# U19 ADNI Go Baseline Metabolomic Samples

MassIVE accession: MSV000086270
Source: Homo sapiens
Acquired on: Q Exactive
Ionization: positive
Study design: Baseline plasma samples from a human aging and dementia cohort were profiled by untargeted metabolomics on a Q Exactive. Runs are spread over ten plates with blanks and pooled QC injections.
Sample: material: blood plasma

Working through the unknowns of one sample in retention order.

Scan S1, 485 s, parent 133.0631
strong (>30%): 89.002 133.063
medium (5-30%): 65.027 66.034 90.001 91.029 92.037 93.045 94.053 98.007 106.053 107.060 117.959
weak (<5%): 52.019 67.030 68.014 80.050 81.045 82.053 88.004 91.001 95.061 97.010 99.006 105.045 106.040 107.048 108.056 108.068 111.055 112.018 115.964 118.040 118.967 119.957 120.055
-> Neutral losses: HCN to 106.053. Fragments with one fitting formula: 118.040 C6H4N3+, 105.045 C6H5N2+, 95.061 C5H7N2+, 93.045 C5H5N2+, 91.029 C5H3N2+, 81.045 C4H5N2+, 80.050 C5H6N+.

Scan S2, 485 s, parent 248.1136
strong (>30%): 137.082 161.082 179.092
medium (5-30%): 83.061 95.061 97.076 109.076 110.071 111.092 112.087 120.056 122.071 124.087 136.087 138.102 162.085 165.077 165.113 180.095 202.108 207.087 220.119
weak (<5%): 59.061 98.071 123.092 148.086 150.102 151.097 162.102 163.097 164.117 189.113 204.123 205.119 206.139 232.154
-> Neutral losses: CO to 220.119, CH2O2 to 202.108. Fragments with one fitting formula: 165.113 C8H13N4+, 165.077 C7H9N4O+, 138.102 C7H12N3+, 137.082 C6H9N4+, 136.087 C7H10N3+, 124.087 C6H10N3+, 122.071 C6H8N3+, 120.056 C6H6N3+, 112.087 C5H10N3+, 111.092 C6H11N2+, 110.071 C5H8N3+, 109.076 C6H9N2+, 97.076 C5H9N2+, 95.061 C5H7N2+, 83.061 C4H7N2+.

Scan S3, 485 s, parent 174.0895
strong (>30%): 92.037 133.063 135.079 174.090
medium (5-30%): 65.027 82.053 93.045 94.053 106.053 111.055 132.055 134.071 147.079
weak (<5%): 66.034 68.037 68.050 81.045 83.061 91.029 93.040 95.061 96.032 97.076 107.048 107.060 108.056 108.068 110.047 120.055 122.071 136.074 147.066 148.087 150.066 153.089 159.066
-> Neutral losses: HCN to 147.079. Fragments with one fitting formula: 134.071 C7H8N3+, 132.055 C7H6N3+, 107.060 C6H7N2+, 95.061 C5H7N2+, 83.061 C4H7N2+.

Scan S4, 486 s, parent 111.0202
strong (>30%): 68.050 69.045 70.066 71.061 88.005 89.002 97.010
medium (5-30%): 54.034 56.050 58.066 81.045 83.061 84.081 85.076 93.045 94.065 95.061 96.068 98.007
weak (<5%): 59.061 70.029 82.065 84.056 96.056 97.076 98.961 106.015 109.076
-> No confident match or formula.

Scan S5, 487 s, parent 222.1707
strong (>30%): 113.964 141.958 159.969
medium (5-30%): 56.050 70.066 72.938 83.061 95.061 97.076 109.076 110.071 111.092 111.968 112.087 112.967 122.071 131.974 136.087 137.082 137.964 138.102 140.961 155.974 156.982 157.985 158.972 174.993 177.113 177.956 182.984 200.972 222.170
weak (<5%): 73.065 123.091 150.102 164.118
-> Tentative composition C11H20N5+. This spectrum alone may not be enough to confirm it. Some main peaks are unassigned, so the spectrum may be mixed.

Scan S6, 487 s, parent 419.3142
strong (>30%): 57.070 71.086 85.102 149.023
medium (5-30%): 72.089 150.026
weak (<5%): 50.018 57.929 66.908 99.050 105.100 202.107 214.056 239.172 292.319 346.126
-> Fragments with one fitting formula: 149.023 C8H5O3+, 85.102 C6H13+. Possible markers: 149.023 (phthalate).

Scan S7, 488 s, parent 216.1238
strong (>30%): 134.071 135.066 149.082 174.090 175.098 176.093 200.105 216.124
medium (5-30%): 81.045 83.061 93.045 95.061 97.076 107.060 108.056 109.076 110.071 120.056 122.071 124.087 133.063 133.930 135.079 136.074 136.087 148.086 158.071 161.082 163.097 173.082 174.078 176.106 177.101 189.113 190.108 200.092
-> The ion is C11H14N5+. A better scan would help confirm this. Confidence 0.94.
Peaks: 81.045 = C4H5N2+; 83.061 = C4H7N2+; 93.045 = C5H5N2+; 95.061 = C5H7N2+; 97.076 = C5H9N2+; 107.060 = C6H7N2+; 108.056 = C5H6N3+; 109.076 = C6H9N2+; 110.071 = C5H8N3+; 120.056 = C6H6N3+ loss of C5H8N2; 122.071 = C6H8N3+ loss of C5H6N2; 124.087 = C6H10N3+ loss of C5H4N2; 133.063 = C7H7N3+•; 134.071 = C7H8N3+ loss of C4H6N2; 135.066 = C6H7N4+ loss of C5H7N; 135.079 = C7H9N3+•; 136.087 = C7H10N3+ loss of C4H4N2; 148.086 = C8H10N3+ loss of C3H4N2; 149.082 = C7H9N4+ loss of C4H5N; 158.071 = C9H8N3+ loss of C2H6N2; 161.082 = C8H9N4+ loss of C3H5N; 163.097 = C8H11N4+ loss of C3H3N; 173.082 = C9H9N4+ loss of C2H5N; 174.078 = C8H8N5+ loss of C3H6; 174.090 = C9H10N4+•; 175.098 = C9H11N4+ loss of C2H3N; 176.093 = C8H10N5+ loss of C3H4; 176.106 = C9H12N4+•; 189.113 = C10H13N4+ loss of HCN; 190.108 = C9H12N5+ loss of C2H2; 200.092 = C10H10N5+ loss of CH4; 200.105 = C11H12N4+•; 216.124 = C11H14N5+ precursor

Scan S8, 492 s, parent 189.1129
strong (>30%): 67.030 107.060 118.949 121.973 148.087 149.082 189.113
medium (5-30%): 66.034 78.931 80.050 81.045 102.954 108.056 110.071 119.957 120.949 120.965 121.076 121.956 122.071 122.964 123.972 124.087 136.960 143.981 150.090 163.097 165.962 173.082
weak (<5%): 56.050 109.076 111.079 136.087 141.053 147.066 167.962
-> Tentative composition C10H13N4+. Confidence 0.50.
Peaks: 56.050 = C3H6N+; 66.034 = C4H4N+; 67.030 = C3H3N2+; 80.050 = C5H6N+; 81.045 = C4H5N2+; 107.060 = C6H7N2+ loss of C4H6N2; 108.056 = C5H6N3+ loss of C5H7N; 109.076 = C6H9N2+ loss of C4H4N2; 110.071 = C5H8N3+ loss of C5H5N; 121.076 = C7H9N2+ loss of C3H4N2; 122.071 = C6H8N3+ loss of C4H5N; 124.087 = C6H10N3+ loss of C4H3N; 136.087 = C7H10N3+ loss of C3H3N; 147.066 = C7H7N4+ loss of C3H6; 148.087 = C8H10N3+ loss of C2H3N; 149.082 = C7H9N4+ loss of C3H4; 163.097 = C8H11N4+ loss of C2H2; 173.082 = C9H9N4+ loss of CH4; 189.113 = C10H13N4+ precursor

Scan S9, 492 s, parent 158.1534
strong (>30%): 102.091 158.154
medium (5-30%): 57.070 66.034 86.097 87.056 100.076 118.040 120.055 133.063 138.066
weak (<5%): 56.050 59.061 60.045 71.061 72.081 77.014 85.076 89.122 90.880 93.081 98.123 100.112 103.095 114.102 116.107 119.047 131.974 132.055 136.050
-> Likely formula C9H19NO ([M+H]+, ion C9H20NO+).

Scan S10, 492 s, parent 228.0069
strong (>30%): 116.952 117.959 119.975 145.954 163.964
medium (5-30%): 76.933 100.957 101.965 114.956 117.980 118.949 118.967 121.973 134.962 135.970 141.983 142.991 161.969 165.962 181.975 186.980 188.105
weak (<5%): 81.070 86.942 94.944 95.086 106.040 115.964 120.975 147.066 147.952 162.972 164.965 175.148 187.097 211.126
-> Reads as inorganic or metal-containing ion. Confidence 0.80.

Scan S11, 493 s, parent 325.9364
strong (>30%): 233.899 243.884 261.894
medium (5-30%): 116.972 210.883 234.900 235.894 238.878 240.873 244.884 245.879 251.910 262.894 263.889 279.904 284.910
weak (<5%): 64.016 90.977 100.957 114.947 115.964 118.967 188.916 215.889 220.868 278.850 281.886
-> Reads as inorganic or metal-containing ion. Confidence 0.80.

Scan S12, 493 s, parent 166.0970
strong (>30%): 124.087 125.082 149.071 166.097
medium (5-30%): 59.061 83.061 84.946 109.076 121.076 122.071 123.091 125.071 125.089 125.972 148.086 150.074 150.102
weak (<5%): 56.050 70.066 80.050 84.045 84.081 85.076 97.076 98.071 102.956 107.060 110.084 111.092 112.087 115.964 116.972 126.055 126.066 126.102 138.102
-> Likely formula C8H11N3O ([M+H]+, ion C8H12N3O+). Confidence 0.82.
Peaks: 59.061 = C2H7N2+; 70.066 = C4H8N+ loss of C4H4N2O; 80.050 = C5H6N+ loss of C3H6N2O; 83.061 = C4H7N2+ loss of C4H5NO; 107.060 = C6H7N2+ loss of C2H5NO; 109.076 = C6H9N2+ loss of C2H3NO; 121.076 = C7H9N2+ loss of CH3NO; 122.071 = C6H8N3+ loss of C2H4O; 123.091 = C7H11N2+ loss of HNCO; 124.087 = C6H10N3+ loss of C2H2O; 125.071 = C6H9N2O+ loss of C2H3N; 148.086 = C8H10N3+ loss of H2O; 149.071 = C8H9N2O+ loss of NH3; 166.097 = C8H12N3O+ precursor

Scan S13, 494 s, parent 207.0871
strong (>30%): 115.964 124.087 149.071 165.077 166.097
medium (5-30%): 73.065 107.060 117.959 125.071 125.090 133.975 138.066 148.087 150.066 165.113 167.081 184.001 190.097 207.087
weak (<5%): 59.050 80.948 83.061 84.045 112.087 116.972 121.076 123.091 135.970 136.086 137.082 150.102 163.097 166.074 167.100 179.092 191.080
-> Tentative composition C9H11N4O2+. This spectrum alone may not be enough to confirm it. Confidence 0.67.
Peaks: 83.061 = C4H7N2+; 107.060 = C6H7N2+; 124.087 = C6H10N3+ loss of C3HNO2; 125.071 = C6H9N2O+ loss of C3H2N2O; 137.082 = C6H9N4+ loss of C3H2O2; 138.066 = C6H8N3O+ loss of C3H3NO; 148.087 = C8H10N3+ loss of CHNO2; 149.071 = C8H9N2O+ loss of CH2N2O; 150.066 = C7H8N3O+ loss of C2H3NO; 165.077 = C7H9N4O+ loss of C2H2O; 167.081 = C8H11N2O2+ loss of CN2; 207.087 = C9H11N4O2+ precursor

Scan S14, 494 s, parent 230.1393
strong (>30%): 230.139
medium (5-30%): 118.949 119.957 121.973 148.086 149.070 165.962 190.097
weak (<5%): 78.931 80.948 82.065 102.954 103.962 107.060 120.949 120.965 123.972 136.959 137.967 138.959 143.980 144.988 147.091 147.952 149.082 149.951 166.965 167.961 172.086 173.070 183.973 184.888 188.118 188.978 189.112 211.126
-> The ion is C12H16N5+. A better scan would help confirm this.

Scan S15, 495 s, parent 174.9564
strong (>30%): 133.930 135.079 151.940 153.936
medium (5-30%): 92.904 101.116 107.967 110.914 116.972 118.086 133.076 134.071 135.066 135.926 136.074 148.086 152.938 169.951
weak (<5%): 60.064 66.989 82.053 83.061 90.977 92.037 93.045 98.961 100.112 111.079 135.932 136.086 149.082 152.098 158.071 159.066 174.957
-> Reads as inorganic or metal-containing ion. A better scan would help confirm this. Confidence 0.78.

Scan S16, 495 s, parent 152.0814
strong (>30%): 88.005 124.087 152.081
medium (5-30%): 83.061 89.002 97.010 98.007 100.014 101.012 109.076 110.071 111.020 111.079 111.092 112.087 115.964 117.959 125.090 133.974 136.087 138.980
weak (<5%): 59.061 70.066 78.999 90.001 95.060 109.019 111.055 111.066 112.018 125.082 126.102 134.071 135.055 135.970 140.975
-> The ion is C7H10N3O+.
